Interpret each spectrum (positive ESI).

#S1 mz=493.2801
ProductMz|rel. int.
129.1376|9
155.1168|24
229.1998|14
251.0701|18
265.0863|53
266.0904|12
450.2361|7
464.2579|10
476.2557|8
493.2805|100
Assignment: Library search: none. Tentative formulas, best first: C28H37N4O4+ (score 0.52, explains 78%). If C28H37N4O4+: assigned ions: 450.2361 C26H32N3O4+, 229.1998 C11H25N4O+, 155.1168 C8H15N2O+, 129.1376 C7H17N2+. tR 3.5 min.

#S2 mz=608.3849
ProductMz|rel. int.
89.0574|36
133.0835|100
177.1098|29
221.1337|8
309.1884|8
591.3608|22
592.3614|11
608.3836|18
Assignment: Best ion formula, uncertain: C26H58NO14+. This spectrum alone may not be enough to confirm it. Some main peaks are unassigned, so the spectrum may be mixed. tR 3.9 min.

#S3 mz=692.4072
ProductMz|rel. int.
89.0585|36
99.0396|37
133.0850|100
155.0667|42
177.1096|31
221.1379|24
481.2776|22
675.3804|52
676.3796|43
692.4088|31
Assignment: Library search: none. No formula scored well. Low-mass fragments fit 133.0850 C6H13O3+, 89.0585 C4H9O2+. tR 4.0 min.

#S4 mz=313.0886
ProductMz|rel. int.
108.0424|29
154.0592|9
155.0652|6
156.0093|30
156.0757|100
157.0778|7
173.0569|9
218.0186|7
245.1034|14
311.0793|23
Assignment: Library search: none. No formula scored well. Low-mass fragments fit 154.0592 C6H8N3O2+. tR 4.3 min.

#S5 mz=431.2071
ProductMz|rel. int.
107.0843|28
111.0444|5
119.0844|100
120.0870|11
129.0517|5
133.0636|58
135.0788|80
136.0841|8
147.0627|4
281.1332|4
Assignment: Best ion formula, uncertain: C24H31O7+. (p = 0.58). tR 6.3 min.
Annotated peaks: 107.0843 = C8H11+ | 119.0844 = C9H11+ | 133.0636 = C9H9O+ | 135.0788 = C9H11O+

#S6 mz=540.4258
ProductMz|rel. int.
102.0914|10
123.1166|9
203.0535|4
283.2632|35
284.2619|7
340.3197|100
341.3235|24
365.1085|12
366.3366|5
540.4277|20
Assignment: C31H58NO6+; most likely C31H57NO6 as [M+H]+. No structure assigned. (p = 0.81). tR 7.9 min.
Candidates for C31H57NO6 [M+H]+, with the chance of each: CCCCCCCCCCCCCCCC(=O)OCCN1C(C)(C)CC(OC(=O)CCC(=O)O)CC1(C)C (in silico), p=0.23 | none of these, p=0.77
Annotated peaks: 102.0914 = C5H12NO+ | 123.1166 = C9H15+ | 203.0535 = C8H11O6+ | 340.3197 = C21H42NO2+

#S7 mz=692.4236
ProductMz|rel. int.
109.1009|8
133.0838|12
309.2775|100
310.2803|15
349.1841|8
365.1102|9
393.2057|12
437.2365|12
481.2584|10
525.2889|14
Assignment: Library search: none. No formula scored well. Low-mass fragments fit 109.1009 C8H13+. tR 8.1 min.

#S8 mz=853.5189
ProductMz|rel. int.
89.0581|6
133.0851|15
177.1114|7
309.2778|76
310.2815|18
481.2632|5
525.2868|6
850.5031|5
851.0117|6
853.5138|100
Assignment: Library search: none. No formula scored well. Low-mass fragments fit 133.0851 C6H13O3+, 89.0581 C4H9O2+. tR 8.1 min.

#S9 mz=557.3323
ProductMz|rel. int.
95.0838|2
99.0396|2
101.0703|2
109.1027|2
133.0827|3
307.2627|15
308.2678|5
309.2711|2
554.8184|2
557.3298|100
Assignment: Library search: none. No formula scored well. Low-mass fragments fit 101.0703 C4H9N2O+, 95.0838 C7H11+. tR 8.4 min.

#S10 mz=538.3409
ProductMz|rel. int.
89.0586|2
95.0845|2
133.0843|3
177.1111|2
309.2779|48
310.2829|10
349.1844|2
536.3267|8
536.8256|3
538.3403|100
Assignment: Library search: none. No formula scored well. Low-mass fragments fit 95.0845 C7H11+, 89.0586 C4H9O2+. tR 8.8 min.

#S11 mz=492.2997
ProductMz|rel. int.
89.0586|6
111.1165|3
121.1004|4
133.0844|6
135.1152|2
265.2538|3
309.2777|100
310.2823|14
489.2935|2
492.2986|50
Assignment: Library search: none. Tentative formulas, best first: C24H46NO7S+ (score 0.32, explains 88%). Low-mass fragments fit 89.0586 C4H9O2+. tR 8.8 min.

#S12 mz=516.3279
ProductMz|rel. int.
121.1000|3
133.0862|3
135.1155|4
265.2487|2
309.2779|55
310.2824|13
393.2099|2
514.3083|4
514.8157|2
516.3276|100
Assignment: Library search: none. No formula scored well. Low-mass fragments fit 135.1155 C10H15+, 121.1000 C9H13+. tR 8.8 min.

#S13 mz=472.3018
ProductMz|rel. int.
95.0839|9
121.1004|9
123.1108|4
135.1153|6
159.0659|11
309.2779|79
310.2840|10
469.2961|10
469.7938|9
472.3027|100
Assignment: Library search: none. No formula scored well. Low-mass fragments fit 135.1153 C10H15+, 121.1004 C9H13+, 95.0839 C7H11+. tR 8.9 min.

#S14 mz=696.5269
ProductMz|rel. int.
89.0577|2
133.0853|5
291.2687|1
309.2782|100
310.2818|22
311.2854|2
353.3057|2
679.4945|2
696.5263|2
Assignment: Composition C36H74NO11+; not identified further. A better scan would help confirm this. tR 9.0 min.

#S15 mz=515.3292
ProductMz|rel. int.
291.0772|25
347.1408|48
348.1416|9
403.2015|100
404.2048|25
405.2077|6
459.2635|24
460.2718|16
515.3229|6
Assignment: C31H48O4P+; most likely C31H47O4P as [M+H]+. No structure assigned. (p = 0.89). tR 9.6 min.
Candidates for C31H47O4P [M+H]+, with the chance of each: CC(=O)CP(=O)(Oc1ccc(C(C)(C)C)cc1C(C)(C)C)Oc1ccc(C(C)(C)C)cc1C(C)(C)C (in silico), p=0.06 | CC(C)(C)c1cc2c(c(C(C)(C)C)c1)OP(=O)(O)Oc1c(cc(C(C)(C)C)cc1C(C)(C)C)CCC2, p=0.06 | none of these, p=0.88
Annotated peaks: 403.2015 = C23H32O4P+ | 459.2635 = C27H40O4P+ loss of C4H8 | 460.2718 = C27H41O4P+• | 515.3229 = precursor

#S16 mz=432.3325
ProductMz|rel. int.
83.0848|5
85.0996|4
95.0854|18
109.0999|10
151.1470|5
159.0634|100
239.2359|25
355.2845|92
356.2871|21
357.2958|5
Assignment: Best ion formula, uncertain: C23H46NO6+. tR 9.6 min.
Annotated peaks: 83.0848 = C6H11+ | 85.0996 = C6H13+ | 95.0854 = C7H11+ | 109.0999 = C8H13+ | 151.1470 = C11H19+ | 159.0634 = C7H11O4+ | 239.2359 = C16H31O+ | 357.2958 = C21H41O4+ loss of C2H5NO2

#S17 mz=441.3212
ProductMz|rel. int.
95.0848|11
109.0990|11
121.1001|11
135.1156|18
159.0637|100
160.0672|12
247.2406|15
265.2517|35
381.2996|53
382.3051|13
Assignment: C25H45O6+; most likely C25H44O6 as [M+H]+. No structure assigned. (p = 0.94). tR 9.7 min.
Annotated peaks: 95.0848 = C7H11+ | 121.1001 = C9H13+ | 135.1156 = C10H15+ | 159.0637 = C7H11O4+ | 247.2406 = C18H31+ | 265.2517 = C18H33O+

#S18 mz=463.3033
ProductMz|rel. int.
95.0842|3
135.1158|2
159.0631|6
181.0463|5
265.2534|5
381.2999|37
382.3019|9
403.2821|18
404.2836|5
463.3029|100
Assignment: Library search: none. No formula scored well. Low-mass fragments fit 135.1158 C10H15+, 95.0842 C7H11+. tR 9.7 min.

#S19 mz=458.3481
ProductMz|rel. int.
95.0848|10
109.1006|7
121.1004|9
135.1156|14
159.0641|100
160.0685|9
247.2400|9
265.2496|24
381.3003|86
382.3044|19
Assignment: C25H48NO6+; most likely C25H44O6 as [M+NH4]+. No structure assigned. (p = 0.99). tR 9.7 min.
Annotated peaks: 95.0848 = C7H11+ | 109.1006 = C8H13+ | 121.1004 = C9H13+ | 135.1156 = C10H15+ | 159.0641 = C7H11O4+ | 247.2400 = C18H31+ | 265.2496 = C18H33O+

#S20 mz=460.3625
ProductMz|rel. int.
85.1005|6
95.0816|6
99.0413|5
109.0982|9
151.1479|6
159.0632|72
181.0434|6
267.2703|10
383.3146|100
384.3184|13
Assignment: Composition C25H50NO6+; not identified further. A better scan would help confirm this. tR 10.1 min.

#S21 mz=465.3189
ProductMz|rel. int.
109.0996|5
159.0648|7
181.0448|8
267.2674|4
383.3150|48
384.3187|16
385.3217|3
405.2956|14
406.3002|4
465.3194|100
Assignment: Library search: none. No formula scored well. Losses from the precursor: C2H4O2 to 405.2956. Low-mass fragments fit 109.0996 C8H13+. tR 10.1 min.

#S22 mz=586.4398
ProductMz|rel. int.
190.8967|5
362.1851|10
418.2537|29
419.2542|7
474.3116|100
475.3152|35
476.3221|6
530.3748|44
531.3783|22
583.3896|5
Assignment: C36H61NO3P+; most likely C36H60NO3P as [M+H]+. No structure assigned. (p = 0.81). tR 11.2 min.
Candidates for C36H60NO3P [M+H]+, with the chance of each: CCCCN(CCCC)P(=O)(Oc1ccc(C(C)(C)C)cc1C(C)(C)C)Oc1ccc(C(C)(C)C)cc1C(C)(C)C (in silico), p=0.11 | CC(C)(C)c1cc(C(C)(C)C)c(OP(N)(=O)Oc2c(C(C)(C)C)cc(C(C)(C)C)cc2C(C)(C)C)c(C(C)(C)C)c1 (in silico), p=0.03 | none of these, p=0.86
Annotated peaks: 362.1851 = C20H29NO3P+ | 474.3116 = C28H45NO3P+ | 476.3221 = C28H47NO3P+ | 531.3783 = C32H54NO3P+•

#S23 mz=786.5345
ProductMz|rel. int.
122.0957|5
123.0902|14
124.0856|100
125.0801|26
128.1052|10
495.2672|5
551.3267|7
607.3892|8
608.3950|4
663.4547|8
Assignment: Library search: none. No formula scored well. Low-mass fragments fit 123.0902 C7H11N2+, 122.0957 C8H12N+. tR 11.8 min.

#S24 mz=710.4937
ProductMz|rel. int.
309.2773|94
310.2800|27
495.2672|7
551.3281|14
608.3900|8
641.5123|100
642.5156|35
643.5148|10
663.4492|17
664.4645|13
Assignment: Best ion formula, uncertain: C36H73NO10P+. tR 12.0 min.

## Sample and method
Source given for the study: food metagenome
Instrument: maXis
Preparation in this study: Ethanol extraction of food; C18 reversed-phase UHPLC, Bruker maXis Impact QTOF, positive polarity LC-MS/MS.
Study design: Untargeted LC-MS/MS metabolomics of commercial candy and confectionery products from the Global FoodOmics project. Each food item is extracted with ethanol and compared across product types; blanks and a standard mix are included.
This injection: material: Hard_candy; method: C18 RP-UHPLC, positive mode, maXis Impact; extract: ethanol
Dataset: GFOP - Food - Plate23 candy complex
